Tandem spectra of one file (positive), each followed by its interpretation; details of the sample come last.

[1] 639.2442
487.218 45
502.203 23 C33H28NO4+
506.200 65
507.206 57 C32H29NO5+•
515.208 182
516.183 24 C33H26NO5+
519.202 58
533.219 99
545.221 102 C33H29N4O4+ loss of C2H6O4
551.227 49
561.214 261 C33H29N4O5+ loss of C2H6O3
589.206 47 C34H29N4O6+ loss of CH6O2
621.236 248 C35H33N4O7+ loss of H2O
639.246 999 C35H35N4O8+ (precursor)
Call: Likely formula C35H34N4O8 ([M+H]+, ion C35H35N4O8+). Class: Tetrapyrroles and derivatives. Estimated probability 0.89. CE 27.5.

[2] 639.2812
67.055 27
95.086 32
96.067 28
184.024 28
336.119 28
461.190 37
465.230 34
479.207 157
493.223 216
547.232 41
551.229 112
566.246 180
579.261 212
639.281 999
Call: Precursor loses C2H4O2 to 579.261, C6H10O4 to 493.223. Low-mass fragments fit 95.086 C7H11+, 67.055 C5H7+. CE 27.5.

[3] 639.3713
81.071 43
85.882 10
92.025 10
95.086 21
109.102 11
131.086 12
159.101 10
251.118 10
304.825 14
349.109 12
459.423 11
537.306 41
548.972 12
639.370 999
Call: Low-mass fragments fit 131.086 C10H11+, 109.102 C8H13+, 95.086 C7H11+, 92.025 C4H2N3+, 81.071 C6H9+. CE 27.5.

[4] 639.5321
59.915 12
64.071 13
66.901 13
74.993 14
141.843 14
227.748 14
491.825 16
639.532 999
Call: Likely inorganic or metal-containing ion. Estimated probability 0.65. CE 27.5.

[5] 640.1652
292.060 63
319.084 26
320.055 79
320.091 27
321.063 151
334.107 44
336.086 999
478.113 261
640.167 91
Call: Candidate ion formulas, none certain: C31H30NO14+, score 0.64. If right, neutral C31H26O14, [M+NH4]+. Assuming C31H30NO14+: fragment formulas: 478.113 C25H20NO9+, 336.086 C19H14NO5+, 334.107 C20H16NO4+, 320.055 C18H10NO5+, 292.060 C17H10NO4+. Precursor loses C6H10O5 to 478.113. CE 27.5.

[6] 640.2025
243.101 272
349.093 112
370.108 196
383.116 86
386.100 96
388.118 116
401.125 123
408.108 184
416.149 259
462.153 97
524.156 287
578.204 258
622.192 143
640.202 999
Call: Candidate ion formulas, none certain: C32H34NO13+, score 0.79. Assuming C32H34NO13+: peaks explained: 622.192 C32H32NO12+, 578.204 C31H32NO10+, 524.156 C27H26NO10+, 416.149 C25H22NO5+, 408.108 C22H18NO7+, 401.125 C21H21O8+, 388.118 C23H18NO5+, 370.108 C23H16NO4+, 349.093 C17H17O8+, 243.101 C15H15O3+. Precursor loses H2O to 622.192. CE 27.5.

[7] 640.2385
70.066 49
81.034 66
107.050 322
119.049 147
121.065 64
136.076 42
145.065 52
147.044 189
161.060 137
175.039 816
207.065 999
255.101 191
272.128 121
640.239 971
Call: Candidate ion formulas, none certain: C33H38NO12+, score 0.66. Assuming C33H38NO12+: fragments: 272.128 C16H18NO3+, 255.101 C16H15O3+, 207.065 C11H11O4+, 175.039 C10H7O3+, 161.060 C10H9O2+, 147.044 C9H7O2+, 145.065 C10H9O+, 136.076 C8H10NO+, 121.065 C8H9O+, 119.049 C8H7O+, 107.050 C7H7O+, 81.034 C5H5O+, 70.066 C4H8N+. CE 27.5.

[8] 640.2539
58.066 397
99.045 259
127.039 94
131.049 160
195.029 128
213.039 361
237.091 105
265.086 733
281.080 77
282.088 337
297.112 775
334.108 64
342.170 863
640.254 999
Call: Candidate ion formulas, none certain: C37H38NO9+, score 0.41; C25H42N3O16+, score 0.10. Low-mass fragments fit 127.039 C6H7O3+, 99.045 C5H7O2+. CE 27.5.

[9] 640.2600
97.029 888 C5H5O2+
167.034 440 C8H7O4+
175.039 481 C10H7O3+
207.065 999 C11H11O4+
286.079 187
287.083 262
288.083 163 C12H16O8+•
314.066 309 C16H12NO6+
321.097 748 C16H17O7+
334.107 195 C20H16NO4+
336.123 849 C20H18NO4+
337.125 159
339.106 161 C16H19O8+
622.231 198
Call: Tentative composition C30H42NO14+. Estimated probability 0.58. CE 27.5.

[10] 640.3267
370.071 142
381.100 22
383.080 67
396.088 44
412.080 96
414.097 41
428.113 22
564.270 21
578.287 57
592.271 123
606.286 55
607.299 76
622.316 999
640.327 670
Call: Candidate ion formulas, none certain: C31H50N3O9S+, score 0.16. Precursor loses H2O to 622.316. CE 27.5.

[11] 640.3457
58.066 181 C3H8N+
67.055 285 C5H7+
81.071 378 C6H9+
95.086 275 C7H11+
122.060 660 C7H8NO+
140.071 388 C7H10NO2+
188.092 619 C8H14NO4+
220.037 214 C7H11NO5P+
320.091 317 C19H14NO4+
337.273 573 C21H37O3+
556.303 999 C28H47NO8P+ loss of CH8O4
604.325 212 C29H51NO10P+ loss of 2 H2O
622.339 270
640.340 211 C29H55NO12P+ (precursor)
Call: Likely formula C29H54NO12P ([M+H]+, ion C29H55NO12P+). Estimated probability 0.88. CE 27.5.
Candidates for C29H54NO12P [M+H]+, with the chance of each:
  CCCCCC=CCC=CCCCCCCCC(=O)OCC(O)COP(=O)(O)OCCNCC1(O)OCC(O)C(O)C1O: 39%
  CCCCCC=CCC=CCCCCCCCC(=O)OC(CO)COP(=O)(O)OCCNCC1(O)OCC(O)C(O)C1O: 27%
  Hexosyl LPE 18:2, CCCCCC=CCC=CCCCCCCCC(=O)OC(CO)COP(=O)(O)OCCNC1OC(CO)C(O)C(O)C1O: 6%
  none of these: 28%

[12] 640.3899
60.045 141 C2H6NO+
69.034 98 C4H5O+
74.061 110 C3H8NO+
84.045 78 C4H6NO+
85.029 172 C4H5O2+
86.061 85 C4H8NO+
97.029 150 C5H5O2+
204.087 77 C8H14NO5+
206.102 577 C8H16NO5+
319.084 85
334.107 142
336.123 153 C20H18NO4+
622.381 259 C30H56NO12+ loss of H2O
640.389 999 C30H58NO13+ (precursor)
Call: Tentative composition C30H58NO13+. Estimated probability 0.62. CE 27.5.
Candidates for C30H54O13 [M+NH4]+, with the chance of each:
  17-hydroxyoctadec-9-enoic acid 17-O-sophoroside, CC(CCCCCCC=CCCCCCCCC(=O)O)OC1OC(CO)C(O)C(O)C1OC1OC(CO)C(O)C(O)C1O: 15%
  CCCCCCC(O)CC=CCCCCCCCC(=O)OCC1(OC2OC(CO)C(O)C(O)C2O)OC(CO)C(O)C1O: 9%
  O=COCCCCCCCC=CCCCCCCCCOC1OC(CO)C(O)C(O)C1OC1OC(CO)C(O)C(O)C1O: 6%
  CCCCCCC(O)CC=CCCCCCCCC(=O)OCC1OC(OC2(CO)OC(CO)C(O)C2O)C(O)C(O)C1O: 5%
  CCCCCCCCC=CCCCCC(CCC(=O)O)OCC1OC(OC2(CO)OC(CO)C(O)C2O)C(O)C(O)C1O: 4%
  none of these: 61%

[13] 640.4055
67.055 185 C5H7+
73.029 218 C3H5O2+
79.055 151 C6H7+
81.034 179 C5H5O+
81.071 235 C6H9+
93.071 186 C7H9+
95.086 189 C7H11+
97.029 130 C5H5O2+
99.045 999 C5H7O2+
107.086 159 C8H11+
121.101 124 C9H13+
369.242 124
485.289 223
503.299 147
Call: Likely formula C34H54O10 ([M+NH4]+, ion C34H58NO10+). Estimated probability 0.82. CE 27.5.

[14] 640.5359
57.071 311 C4H9+
57.941 45
71.086 342 C5H11+
83.087 62
85.102 199 C6H13+
89.060 999
133.086 327
150.129 54
216.190 51
311.846 52
371.229 88 C16H35O9+
377.811 58
623.514 532
640.536 459 C34H74NO9+ (precursor)
Call: Tentatively CCCCCCCCCCCCCCCCCCOCCOCCOCCOCCOCCOCCOCCOCCO or a related isomer (C34H70O9, [M+NH4]+). Class: Organooxygen compounds. Estimated probability 0.59. CE 27.5.
Candidates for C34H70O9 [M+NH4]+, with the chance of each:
  CCCCCCCCCCCCCCCCCCOCCOCCOCCOCCOCCOCCOCCOCCO: 59%
  none of these: 41%

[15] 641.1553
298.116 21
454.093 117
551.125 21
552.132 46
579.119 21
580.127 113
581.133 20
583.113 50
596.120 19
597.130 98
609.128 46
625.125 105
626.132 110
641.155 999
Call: Precursor loses CH4O to 609.128. CE 27.5.

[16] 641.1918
181.050 23 C9H9O4+
292.097 10
320.091 156 C19H14NO4+
321.095 123
322.099 14
424.118 11
452.114 34 C27H18NO6+
583.150 130 C35H23N2O7+ loss of C3H6O
597.166 235 C36H25N2O7+ loss of C2H4O
609.166 120 C37H25N2O7+ loss of CH4O
611.145 318 C36H23N2O8+ loss of C2H6
625.161 303 C37H25N2O8+ loss of CH4
626.169 83 C37H26N2O8+•
641.191 999 C38H29N2O8+ (precursor)
Call: Tentative composition C38H29N2O8+. Estimated probability 0.66. CE 27.5.
Candidates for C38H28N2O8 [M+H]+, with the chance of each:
  Bipowinone, COC1=Cc2ccnc3c(-c4c5cc(OC)c(OC)cc5c5c6c(ccnc46)C=C(OC)C5=O)c4cc(OC)c(OC)cc4c(c23)C1=O: 22%
  COC1=CC2=C3C=c4ccc5c(c4=CN3CCC2=C(C2=C3CCN4C=c6c7c(ccc6=CC4=C3C=C(OC)C2=O)OCO7)C1=O)OCO5 (in silico): 3%
  none of these: 75%

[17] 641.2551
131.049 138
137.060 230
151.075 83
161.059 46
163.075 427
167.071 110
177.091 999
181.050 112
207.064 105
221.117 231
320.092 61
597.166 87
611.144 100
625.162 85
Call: Candidate ion formulas, none certain: C29H41N2O14+, score 0.40. CE 27.5.

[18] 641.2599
95.086 30 C7H11+
107.086 19 C8H11+
109.102 20 C8H13+
239.117 23 C15H15N2O+
240.125 24 C15H16N2O+•
267.149 37 C17H19N2O+
441.810 24
448.192 31 C30H26NO3+
477.233 21
535.233 30
591.225 71 C34H31N4O6+ loss of CH6O2
608.263 37
623.248 105 C35H35N4O7+ loss of H2O
641.259 999 C35H37N4O8+ (precursor)
Call: Tentative composition C35H37N4O8+. Estimated probability 0.55. CE 27.5.

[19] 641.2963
75.045 169 C3H7O2+
461.150 163
462.205 242
490.200 765
494.194 54 C26H28N3O7+
507.243 61
535.234 193 C32H31N4O4+
553.243 50 C32H33N4O5+ loss of C4H8O2
581.277 169 C34H37N4O5+ loss of C2H4O2
591.225 180
594.249 75
595.253 51
623.250 312
641.296 999 C36H41N4O7+ (precursor)
Call: Tentative composition C36H41N4O7+. Class: Tetrapyrroles and derivatives. Estimated probability 0.59. CE 27.5.

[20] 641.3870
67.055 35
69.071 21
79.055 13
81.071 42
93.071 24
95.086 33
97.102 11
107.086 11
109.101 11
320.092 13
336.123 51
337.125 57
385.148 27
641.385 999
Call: Low-mass fragments fit 109.101 C8H13+, 107.086 C8H11+, 97.102 C7H13+, 95.086 C7H11+, 93.071 C7H9+, 79.055 C6H7+. CE 27.5.

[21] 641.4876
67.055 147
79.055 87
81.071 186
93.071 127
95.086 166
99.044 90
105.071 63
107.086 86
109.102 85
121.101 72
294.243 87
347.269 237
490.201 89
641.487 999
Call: Low-mass fragments fit 121.101 C9H13+, 109.102 C8H13+, 107.086 C8H11+, 105.071 C8H9+, 99.044 C5H7O2+, 95.086 C7H11+, 93.071 C7H9+, 81.071 C6H9+, 79.055 C6H7+. CE 27.5.

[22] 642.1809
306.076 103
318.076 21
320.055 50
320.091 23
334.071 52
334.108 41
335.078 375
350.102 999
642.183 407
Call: Candidate ion formulas, none certain: C31H32NO14+, score 0.66. Assuming C31H32NO14+: assigned ions: 350.102 C20H16NO5+, 334.108 C20H16NO4+, 334.071 C19H12NO5+, 320.055 C18H10NO5+, 306.076 C18H12NO4+. CE 27.5.

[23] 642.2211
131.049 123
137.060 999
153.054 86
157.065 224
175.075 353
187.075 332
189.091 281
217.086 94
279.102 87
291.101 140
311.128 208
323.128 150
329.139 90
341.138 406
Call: Candidate ion formulas, none certain: C25H40NO18+, score 0.19; C23H41NNaO18+, score 0.19. CE 27.5.

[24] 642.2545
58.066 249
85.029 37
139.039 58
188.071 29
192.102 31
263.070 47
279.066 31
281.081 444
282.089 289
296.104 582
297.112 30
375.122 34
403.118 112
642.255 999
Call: Candidate ion formulas, none certain: C33H40NO12+, score 0.39. Low-mass fragments fit 139.039 C7H7O3+, 85.029 C4H5O2+. CE 27.5.

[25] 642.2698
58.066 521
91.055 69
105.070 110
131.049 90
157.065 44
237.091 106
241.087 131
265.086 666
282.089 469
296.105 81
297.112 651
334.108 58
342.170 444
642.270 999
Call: Low-mass fragments fit 105.070 C8H9+, 91.055 C7H7+. CE 27.5.

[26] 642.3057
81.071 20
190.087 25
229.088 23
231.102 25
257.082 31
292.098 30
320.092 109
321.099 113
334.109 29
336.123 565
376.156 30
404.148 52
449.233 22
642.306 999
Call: Candidate ion formulas, none certain: C38H44NO8+, score 0.42. CE 27.5.

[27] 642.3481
81.034 86 C5H5O+
85.029 84 C4H5O2+
91.055 87 C7H7+
93.070 410 C7H9+
99.045 999 C5H7O2+
107.086 496 C8H11+
135.117 287 C10H15+
167.071 72 C9H11O3+
181.086 405 C10H13O3+
225.112 147 C12H17O4+
261.096 87 C11H17O7+
319.083 122 C16H15O7+
320.091 99 C19H14NO4+
334.107 234 C20H16NO4+
Call: Tentative composition C32H52NO12+. Estimated probability 0.58. CE 27.5.

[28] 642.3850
67.055 591 C5H7+
69.071 536 C5H9+
81.034 888 C5H5O+
81.071 767 C6H9+
83.086 478 C6H11+
95.086 680 C7H11+
97.029 478 C5H5O2+
109.029 558 C6H5O2+
109.102 478 C8H13+
121.102 529 C9H13+
338.138 772 C20H20NO4+
391.284 935 C24H39O4+
409.295 999 C24H41O5+
427.304 616 C24H43O6+
Call: Tentative composition C33H56NO11+. Estimated probability 0.60. CE 27.5.

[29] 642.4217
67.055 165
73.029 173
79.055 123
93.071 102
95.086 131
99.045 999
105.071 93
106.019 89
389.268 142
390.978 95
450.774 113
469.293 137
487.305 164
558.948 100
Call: Low-mass fragments fit 99.045 C5H7O2+, 95.086 C7H11+, 79.055 C6H7+, 73.029 C3H5O2+. CE 27.5.

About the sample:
Source given for the study: Coptis chinensis
Mass spectrometer: Q Exactive
Title: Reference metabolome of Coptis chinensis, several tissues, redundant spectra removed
